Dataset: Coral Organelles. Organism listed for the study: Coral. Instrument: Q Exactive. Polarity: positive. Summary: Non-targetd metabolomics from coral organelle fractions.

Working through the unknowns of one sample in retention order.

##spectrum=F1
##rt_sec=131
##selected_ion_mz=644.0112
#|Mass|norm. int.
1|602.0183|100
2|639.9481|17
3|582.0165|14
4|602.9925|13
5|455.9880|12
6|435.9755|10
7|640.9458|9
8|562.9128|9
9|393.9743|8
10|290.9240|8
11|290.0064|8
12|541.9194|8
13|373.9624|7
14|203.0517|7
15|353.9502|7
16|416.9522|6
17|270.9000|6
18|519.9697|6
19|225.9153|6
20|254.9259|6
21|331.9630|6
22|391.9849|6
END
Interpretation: Likely inorganic or metal-containing ion.

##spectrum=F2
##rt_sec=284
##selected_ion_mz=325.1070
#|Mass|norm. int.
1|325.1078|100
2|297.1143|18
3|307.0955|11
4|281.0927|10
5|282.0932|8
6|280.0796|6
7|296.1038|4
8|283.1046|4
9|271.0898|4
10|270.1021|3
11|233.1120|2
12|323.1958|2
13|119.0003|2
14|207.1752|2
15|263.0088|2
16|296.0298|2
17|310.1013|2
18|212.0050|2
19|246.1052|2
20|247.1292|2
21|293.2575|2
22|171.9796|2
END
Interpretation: Tentative composition C19H17O5+. A better scan would help confirm this.

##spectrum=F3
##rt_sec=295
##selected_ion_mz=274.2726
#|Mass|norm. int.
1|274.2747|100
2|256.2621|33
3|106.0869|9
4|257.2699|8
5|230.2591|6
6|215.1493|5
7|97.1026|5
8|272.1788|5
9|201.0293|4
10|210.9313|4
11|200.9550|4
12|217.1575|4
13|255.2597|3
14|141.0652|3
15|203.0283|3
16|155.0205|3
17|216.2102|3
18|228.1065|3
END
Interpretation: Mass differences fit H2O to 256.2621.

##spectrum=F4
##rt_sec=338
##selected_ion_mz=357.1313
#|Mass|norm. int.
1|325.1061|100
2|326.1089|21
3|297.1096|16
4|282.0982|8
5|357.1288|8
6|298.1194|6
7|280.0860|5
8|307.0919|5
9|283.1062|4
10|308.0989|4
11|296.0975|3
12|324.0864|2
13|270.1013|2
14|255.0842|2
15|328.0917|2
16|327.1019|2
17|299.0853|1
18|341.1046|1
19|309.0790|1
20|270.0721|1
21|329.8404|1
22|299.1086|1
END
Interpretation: Mass differences fit CH4O to 325.1061, C2H4O2 to 297.1096.

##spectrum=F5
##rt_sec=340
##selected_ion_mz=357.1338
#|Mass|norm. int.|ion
1|325.1063|100|C19H17O5+ (CH4O lost)
2|326.1099|17|
3|297.1097|14|
4|357.1360|13|
5|307.0939|9|
6|298.1159|7|
7|282.1061|5|
8|283.1057|5|
9|296.1065|5|
10|327.1119|4|
11|175.0775|4|
12|281.1071|4|
13|270.1030|4|
14|308.0995|3|
15|280.0946|3|
16|207.0894|3|
17|135.0480|2|
18|158.0541|2|
19|341.2496|2|
20|108.0941|2|
21|251.1273|2|
22|309.1121|2|
END
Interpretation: Tentative composition C20H21O6+. A better scan would help confirm this.

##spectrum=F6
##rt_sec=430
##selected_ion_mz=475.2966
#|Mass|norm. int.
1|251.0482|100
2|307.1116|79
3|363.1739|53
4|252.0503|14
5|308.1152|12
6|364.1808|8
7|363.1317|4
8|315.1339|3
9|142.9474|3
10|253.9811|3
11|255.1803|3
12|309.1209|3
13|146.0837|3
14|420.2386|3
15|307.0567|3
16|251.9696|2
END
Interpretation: The ion is C28H44O4P+. A better scan would help confirm this.

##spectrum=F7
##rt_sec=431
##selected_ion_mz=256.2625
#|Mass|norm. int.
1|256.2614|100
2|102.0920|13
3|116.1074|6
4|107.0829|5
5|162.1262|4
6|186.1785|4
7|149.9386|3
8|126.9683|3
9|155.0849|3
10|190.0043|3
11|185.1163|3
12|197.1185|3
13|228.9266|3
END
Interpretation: Small ions: 116.1074 C6H14NO+, 102.0920 C5H12NO+.

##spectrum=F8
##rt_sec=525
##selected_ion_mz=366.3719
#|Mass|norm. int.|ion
1|284.2939|100|C18H38NO+ (C6H10 lost)
2|285.2968|20|
3|366.3710|18|C24H48NO+ (precursor)
4|286.2990|2|
5|102.0800|1|
END
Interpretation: [M+H]+ of C24H47NO; a weak lead is N-cyclohexyloctadecanamide, CCCCCCCCCCCCCCCCCC(=O)NC1CCCCC1 or something close to it.
Candidates for C24H47NO [M+H]+, with the chance of each: N-cyclohexyloctadecanamide, CCCCCCCCCCCCCCCCCC(=O)NC1CCCCC1 66%; not listed 34%

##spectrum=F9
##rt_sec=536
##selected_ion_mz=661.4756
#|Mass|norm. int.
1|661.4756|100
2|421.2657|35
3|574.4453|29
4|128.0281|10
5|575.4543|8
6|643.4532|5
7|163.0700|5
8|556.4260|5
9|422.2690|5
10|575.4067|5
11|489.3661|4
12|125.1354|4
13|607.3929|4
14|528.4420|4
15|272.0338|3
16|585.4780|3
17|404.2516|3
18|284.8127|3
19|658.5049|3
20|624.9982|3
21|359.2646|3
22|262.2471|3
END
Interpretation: Tentative composition C36H66N2NaO7+.

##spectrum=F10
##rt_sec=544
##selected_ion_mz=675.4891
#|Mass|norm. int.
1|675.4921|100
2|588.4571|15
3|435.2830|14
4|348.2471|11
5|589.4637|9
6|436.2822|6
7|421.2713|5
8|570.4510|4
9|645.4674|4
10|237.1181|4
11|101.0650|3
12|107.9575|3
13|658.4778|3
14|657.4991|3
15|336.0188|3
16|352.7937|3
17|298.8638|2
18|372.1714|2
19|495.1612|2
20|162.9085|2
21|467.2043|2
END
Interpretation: The ion is C37H68N2NaO7+. A better scan would help confirm this.

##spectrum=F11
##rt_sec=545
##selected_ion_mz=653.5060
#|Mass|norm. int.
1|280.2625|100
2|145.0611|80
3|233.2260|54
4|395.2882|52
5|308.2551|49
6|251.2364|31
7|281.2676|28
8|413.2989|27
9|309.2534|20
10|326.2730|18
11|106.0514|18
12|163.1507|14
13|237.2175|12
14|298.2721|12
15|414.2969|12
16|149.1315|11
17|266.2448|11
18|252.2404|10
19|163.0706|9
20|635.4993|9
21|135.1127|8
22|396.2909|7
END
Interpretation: Small ions: 145.0611 C5H9N2O3+, 135.1127 C5H15N2O2+.

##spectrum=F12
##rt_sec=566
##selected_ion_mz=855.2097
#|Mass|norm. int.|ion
1|855.2101|100|C42H40NaO18+ (precursor)
2|355.0725|39|
3|356.0691|20|C22H12O5+•
4|299.0750|14|C11H16NaO8+
5|285.0124|13|
6|361.0232|13|C7H14NaO15+
7|167.0561|12|C5H11O6+
8|223.0619|12|
9|357.0646|11|C9H18NaO13+
10|225.0574|10|
11|358.0698|10|C18H14O8+•
12|190.8994|8|
13|359.0286|8|
14|300.0501|7|
15|297.0749|7|C17H13O5+
16|431.0751|6|
17|299.0529|6|C14H12NaO6+
18|284.8081|6|
19|374.1044|6|
20|430.0764|5|
21|256.2347|5|
22|287.0050|5|
END
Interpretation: Tentative composition C42H40NaO18+. A better scan would help confirm this.

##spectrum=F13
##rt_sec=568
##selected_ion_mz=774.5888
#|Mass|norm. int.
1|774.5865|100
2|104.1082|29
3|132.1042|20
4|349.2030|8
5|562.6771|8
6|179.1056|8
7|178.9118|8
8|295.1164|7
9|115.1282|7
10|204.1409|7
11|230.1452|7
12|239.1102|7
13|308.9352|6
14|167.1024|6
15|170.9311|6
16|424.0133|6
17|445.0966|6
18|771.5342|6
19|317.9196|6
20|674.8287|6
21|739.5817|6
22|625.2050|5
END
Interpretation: Tentative composition C46H80NO8+.

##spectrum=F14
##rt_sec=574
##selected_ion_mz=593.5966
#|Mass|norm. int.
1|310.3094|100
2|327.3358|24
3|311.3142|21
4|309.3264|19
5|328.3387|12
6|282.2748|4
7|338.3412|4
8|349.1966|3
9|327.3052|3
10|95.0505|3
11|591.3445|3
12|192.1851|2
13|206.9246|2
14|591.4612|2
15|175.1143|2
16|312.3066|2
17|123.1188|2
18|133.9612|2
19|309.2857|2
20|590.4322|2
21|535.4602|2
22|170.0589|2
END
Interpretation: Tentative composition C38H77N2O2+. A better scan would help confirm this.

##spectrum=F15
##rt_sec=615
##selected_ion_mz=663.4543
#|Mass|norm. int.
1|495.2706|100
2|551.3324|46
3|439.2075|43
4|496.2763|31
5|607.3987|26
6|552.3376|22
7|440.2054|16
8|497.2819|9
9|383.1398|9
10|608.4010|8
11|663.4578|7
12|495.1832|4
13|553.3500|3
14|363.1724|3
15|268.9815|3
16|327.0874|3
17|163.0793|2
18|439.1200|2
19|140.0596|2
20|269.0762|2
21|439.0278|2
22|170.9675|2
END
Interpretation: Tentative composition C42H64O4P+. A better scan would help confirm this.

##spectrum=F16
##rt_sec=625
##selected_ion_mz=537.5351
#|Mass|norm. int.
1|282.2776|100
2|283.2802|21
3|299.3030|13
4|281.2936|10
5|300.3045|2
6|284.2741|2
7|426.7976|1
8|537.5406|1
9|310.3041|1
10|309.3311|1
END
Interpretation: The ion is C34H69N2O2+. A better scan would help confirm this.

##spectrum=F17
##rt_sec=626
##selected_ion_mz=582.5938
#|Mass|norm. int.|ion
1|282.2791|100|C18H36NO+
2|299.3051|39|C18H39N2O+
3|281.2961|20|C18H37N2+
4|283.2788|18|
5|300.3050|3|
6|537.5302|3|
7|284.2857|2|
8|299.2492|2|
9|538.5317|2|
10|282.0009|1|
11|254.2407|1|
12|537.4673|1|
13|175.0257|1|
14|95.9944|1|
15|281.2513|1|
16|191.0388|1|
17|157.0280|1|
18|580.4161|1|
END
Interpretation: Ion C36H76N3O2+, likely [M+NH4]+ of C36H72N2O2; structure open.
Candidates for C36H72N2O2 [M+NH4]+, with the chance of each: N-[2-(hexadecanoylamino)ethyl]octadecanamide, CCCCCCCCCCCCCCCCCC(=O)NCCNC(=O)CCCCCCCCCCCCCCC 48%; not listed 52%

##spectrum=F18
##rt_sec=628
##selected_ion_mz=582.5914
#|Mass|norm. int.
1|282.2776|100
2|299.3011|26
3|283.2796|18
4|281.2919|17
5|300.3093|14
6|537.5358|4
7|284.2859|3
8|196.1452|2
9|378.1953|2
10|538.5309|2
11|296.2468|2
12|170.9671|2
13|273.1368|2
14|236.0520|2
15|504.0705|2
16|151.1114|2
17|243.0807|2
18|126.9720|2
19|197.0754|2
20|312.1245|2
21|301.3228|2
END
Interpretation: Tentative composition C36H76N3O2+. A better scan would help confirm this.

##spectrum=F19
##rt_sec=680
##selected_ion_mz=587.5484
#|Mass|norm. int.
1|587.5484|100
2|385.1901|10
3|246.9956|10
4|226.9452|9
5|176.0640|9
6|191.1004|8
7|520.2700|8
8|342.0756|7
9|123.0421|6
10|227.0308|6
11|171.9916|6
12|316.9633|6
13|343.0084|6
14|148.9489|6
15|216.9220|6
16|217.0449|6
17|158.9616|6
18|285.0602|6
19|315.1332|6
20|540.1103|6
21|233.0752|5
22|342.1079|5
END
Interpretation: Tentative composition C36H72N2NaO2+. This ion alone may not settle the call.

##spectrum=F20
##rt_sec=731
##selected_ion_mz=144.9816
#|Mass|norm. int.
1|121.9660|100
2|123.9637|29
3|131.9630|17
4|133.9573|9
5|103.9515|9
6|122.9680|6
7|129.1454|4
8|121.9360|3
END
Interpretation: Likely inorganic or metal-containing ion.

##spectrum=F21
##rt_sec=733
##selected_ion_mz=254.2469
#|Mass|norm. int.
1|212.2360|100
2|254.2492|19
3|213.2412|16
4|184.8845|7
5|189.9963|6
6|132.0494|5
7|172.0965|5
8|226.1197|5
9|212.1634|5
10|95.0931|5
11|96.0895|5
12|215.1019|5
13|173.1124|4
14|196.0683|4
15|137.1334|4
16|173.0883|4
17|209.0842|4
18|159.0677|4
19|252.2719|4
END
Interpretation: Tentative composition C16H32NO+. A better scan would help confirm this.

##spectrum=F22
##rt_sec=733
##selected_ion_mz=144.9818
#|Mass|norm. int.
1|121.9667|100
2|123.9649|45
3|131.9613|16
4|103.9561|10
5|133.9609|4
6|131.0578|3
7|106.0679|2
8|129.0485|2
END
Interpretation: Likely inorganic or metal-containing ion.
